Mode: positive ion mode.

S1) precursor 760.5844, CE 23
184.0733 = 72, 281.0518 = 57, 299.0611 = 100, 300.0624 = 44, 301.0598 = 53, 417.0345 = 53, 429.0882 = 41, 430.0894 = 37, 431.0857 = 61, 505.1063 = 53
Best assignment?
No annotation. The spectrum may be mixed. RT 21.3 min.

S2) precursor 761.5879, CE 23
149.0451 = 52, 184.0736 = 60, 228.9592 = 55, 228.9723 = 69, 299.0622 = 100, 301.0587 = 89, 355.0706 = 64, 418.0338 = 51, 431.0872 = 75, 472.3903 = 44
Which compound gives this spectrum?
Ion formula probably C42H83NO8P+. The selected precursor is its M+1 isotope peak. The spectrum may be mixed. RT 23.3 min.

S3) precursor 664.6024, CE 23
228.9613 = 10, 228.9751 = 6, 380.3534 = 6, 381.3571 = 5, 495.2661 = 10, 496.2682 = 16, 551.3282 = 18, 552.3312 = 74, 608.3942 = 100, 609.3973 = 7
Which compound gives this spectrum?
Ion formula probably C45H78NO2+. This ion alone may not settle the call. Much of the strong signal is not assigned to this ion. RT 11.6 min.

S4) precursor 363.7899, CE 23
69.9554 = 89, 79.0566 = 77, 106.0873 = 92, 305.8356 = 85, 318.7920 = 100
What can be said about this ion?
Likely inorganic or metal-containing ion. (p = 0.65). RT 22.4 min.

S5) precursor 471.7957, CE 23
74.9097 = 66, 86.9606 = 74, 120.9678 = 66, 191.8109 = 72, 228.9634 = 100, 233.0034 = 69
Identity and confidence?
Likely inorganic or metal-containing ion. (p = 0.65) The spectrum may be mixed. RT 24.9 min.

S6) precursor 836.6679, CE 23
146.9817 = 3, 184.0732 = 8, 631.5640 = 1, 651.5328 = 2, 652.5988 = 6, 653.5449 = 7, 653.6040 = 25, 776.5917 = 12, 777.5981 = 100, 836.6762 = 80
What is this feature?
Likely the lipid SM 42:2;O2 (C47H93N2O6P, [M+Na]+). The selected precursor is its M+1 isotope peak. (p = 0.85). RT 8.3 min.

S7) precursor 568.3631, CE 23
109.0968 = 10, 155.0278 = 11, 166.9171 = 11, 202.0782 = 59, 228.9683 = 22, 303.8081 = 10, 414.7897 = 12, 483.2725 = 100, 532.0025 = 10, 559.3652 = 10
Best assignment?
Tentative formulas, best first: C34H50NO6+ 0.19. RT 20.7 min.

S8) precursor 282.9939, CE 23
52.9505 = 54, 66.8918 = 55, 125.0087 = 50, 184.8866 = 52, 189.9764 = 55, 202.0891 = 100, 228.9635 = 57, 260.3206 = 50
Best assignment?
Likely inorganic or metal-containing ion. (p = 0.65) The spectrum may be mixed. RT 29.1 min.

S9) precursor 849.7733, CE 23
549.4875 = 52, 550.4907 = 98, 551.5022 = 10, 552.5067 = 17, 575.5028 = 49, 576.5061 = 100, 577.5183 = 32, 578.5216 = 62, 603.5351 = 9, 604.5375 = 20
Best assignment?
Ion formula C53H102NO6+; adduct and structure open. The selected precursor is its M+1 isotope peak. RT 11.8 min.

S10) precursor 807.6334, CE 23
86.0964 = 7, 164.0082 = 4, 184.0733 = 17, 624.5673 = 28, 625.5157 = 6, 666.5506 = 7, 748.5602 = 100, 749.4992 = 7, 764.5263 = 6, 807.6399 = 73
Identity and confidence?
Losses from the precursor: C3H9N to 748.5602. RT 8.0 min.

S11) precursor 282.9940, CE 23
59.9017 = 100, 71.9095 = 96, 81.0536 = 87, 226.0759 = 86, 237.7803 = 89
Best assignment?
Likely inorganic or metal-containing ion. (p = 0.65) The spectrum may be mixed. RT 29.6 min.

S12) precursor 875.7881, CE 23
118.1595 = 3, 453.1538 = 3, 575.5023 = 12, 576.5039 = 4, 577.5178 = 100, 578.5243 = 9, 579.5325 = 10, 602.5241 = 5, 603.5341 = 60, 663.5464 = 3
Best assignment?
Ion formula probably C55H104NO6+. RT 19.6 min.

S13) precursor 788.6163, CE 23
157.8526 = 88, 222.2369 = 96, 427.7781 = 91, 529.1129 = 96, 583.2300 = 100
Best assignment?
Ion formula probably C44H87NO8P+. Much of the strong signal is not assigned to this ion. RT 24.6 min.

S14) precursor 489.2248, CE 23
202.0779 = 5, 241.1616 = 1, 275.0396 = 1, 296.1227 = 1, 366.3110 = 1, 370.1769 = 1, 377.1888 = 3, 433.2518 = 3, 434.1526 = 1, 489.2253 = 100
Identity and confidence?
Not annotated. RT 9.2 min.

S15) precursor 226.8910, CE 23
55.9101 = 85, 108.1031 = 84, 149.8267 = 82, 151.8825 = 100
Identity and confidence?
Likely inorganic or metal-containing ion. (p = 0.65) The spectrum may be mixed. RT 22.4 min.

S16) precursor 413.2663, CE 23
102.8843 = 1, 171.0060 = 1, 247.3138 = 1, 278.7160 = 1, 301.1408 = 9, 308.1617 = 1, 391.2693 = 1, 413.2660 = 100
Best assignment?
[M+Na]+ of C24H38O4; a weak lead is Dioctyl Phthalate, CCCCCCCCOC(=O)c1ccccc1C(=O)OCCCCCCCC or something close to it. Class: Benzene and substituted derivatives. (p = 0.52). RT 27.8 min.
Peak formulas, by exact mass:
- 301.1408 = C16H22NaO4+
- 413.2660 = precursor
Possible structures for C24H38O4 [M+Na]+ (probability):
- Dioctyl Phthalate, CCCCCCCCOC(=O)c1ccccc1C(=O)OCCCCCCCC, p=0.52
- Diisooctyl phthalate, CC(C)CCCCCOC(=O)c1ccccc1C(=O)OCCCCCC(C)C, p=0.05
- something else, p=0.43

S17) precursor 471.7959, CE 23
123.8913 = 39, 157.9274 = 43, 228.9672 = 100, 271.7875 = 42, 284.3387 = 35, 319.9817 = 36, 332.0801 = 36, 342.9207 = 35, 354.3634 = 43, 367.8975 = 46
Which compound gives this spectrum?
Likely inorganic or metal-containing ion. (p = 0.65) The spectrum may be mixed. RT 23.6 min.

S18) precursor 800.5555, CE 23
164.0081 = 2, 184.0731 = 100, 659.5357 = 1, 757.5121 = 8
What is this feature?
Likely the lipid PC 34:0 (C42H84NO8P, [M+K]+). This ion alone may not settle the call. (p = 0.87) The spectrum may be mixed. RT 8.0 min.
Peak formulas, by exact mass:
- 757.5121 = C40H79KO8P+

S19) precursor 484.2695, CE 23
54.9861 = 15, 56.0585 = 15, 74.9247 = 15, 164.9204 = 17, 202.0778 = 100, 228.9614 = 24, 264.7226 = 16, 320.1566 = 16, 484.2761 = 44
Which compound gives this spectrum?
Tentative formulas, best first: C28H38NO6+ 0.17. RT 22.5 min.

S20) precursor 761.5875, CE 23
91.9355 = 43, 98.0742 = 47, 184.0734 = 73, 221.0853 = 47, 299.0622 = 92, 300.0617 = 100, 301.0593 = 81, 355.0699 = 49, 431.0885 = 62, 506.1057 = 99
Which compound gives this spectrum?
Ion formula C42H83NO8P+; adduct and structure open. The selected precursor is its M+1 isotope peak. The spectrum may be mixed. RT 21.3 min.

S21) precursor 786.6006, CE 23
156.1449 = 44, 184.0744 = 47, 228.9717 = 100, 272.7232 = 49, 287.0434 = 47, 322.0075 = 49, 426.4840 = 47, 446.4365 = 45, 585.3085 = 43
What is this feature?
Ion formula probably C44H85NO8P+. Much of the strong signal is not assigned to this ion. RT 23.3 min.

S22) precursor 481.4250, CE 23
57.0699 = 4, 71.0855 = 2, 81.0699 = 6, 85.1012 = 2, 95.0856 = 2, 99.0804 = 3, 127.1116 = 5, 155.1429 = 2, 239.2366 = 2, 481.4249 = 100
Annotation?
Ion formula probably C30H57O4+. RT 8.5 min.
Peak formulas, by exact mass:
- 57.0699 = C4H9+
- 71.0855 = C5H11+
- 81.0699 = C6H9+
- 85.1012 = C6H13+
- 95.0856 = C7H11+
- 99.0804 = C6H11O+
- 127.1116 = C8H15O+
- 155.1429 = C10H19O+
- 239.2366 = C16H31O+
- 481.4249 = precursor

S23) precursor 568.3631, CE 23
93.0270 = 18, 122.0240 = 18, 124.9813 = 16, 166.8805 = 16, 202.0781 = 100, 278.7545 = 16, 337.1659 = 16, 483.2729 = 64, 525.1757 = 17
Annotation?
Tentative formulas, best first: C34H50NO6+ 0.42. RT 13.4 min.

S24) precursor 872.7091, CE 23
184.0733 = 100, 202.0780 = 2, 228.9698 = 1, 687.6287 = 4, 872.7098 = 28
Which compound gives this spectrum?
Ion C50H99NO8P+, likely [M+H]+ of C50H98NO8P; structure open. Class: Glycerophospholipids. (p = 0.72). RT 9.8 min.
Peak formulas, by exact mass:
- 184.0733 = C5H15NO4P+
- 872.7098 = precursor

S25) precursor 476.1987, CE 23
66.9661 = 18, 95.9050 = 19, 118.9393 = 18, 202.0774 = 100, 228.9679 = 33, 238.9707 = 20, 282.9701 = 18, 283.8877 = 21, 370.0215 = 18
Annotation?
Not annotated. The spectrum may be mixed. RT 25.4 min.

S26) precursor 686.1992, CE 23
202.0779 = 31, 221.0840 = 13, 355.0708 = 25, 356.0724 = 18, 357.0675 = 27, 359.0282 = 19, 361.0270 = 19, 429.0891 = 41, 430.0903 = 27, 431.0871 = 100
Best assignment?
No confident match or formula. RT 19.6 min.

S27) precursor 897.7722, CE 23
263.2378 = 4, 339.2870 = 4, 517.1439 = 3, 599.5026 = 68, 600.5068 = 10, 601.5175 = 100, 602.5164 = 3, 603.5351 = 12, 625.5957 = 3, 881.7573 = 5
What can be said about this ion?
Ion formula probably C57H102NO6+. RT 20.6 min.

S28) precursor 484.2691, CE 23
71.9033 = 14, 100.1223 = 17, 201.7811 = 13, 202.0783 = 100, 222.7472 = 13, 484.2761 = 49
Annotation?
Tentative formulas, best first: C20H44N3O6P2+ 0.28. RT 23.8 min.

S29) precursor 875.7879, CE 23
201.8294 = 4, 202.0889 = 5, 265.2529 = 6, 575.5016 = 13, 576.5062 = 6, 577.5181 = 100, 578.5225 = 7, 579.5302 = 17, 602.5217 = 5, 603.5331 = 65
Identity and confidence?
Ion formula probably C55H104NO6+. RT 18.8 min.

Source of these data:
Species: Homo sapiens
Acquired on: Thermo Orbitrap Exploris 240
Sample: material: cultured fibroblast cells; time: 72 hours post infection; treatment: mock infection; strain: HFF-hTERT fibroblasts; infection status: Uninfected; sample source: Primary human fibroblast cells (HFF)
Data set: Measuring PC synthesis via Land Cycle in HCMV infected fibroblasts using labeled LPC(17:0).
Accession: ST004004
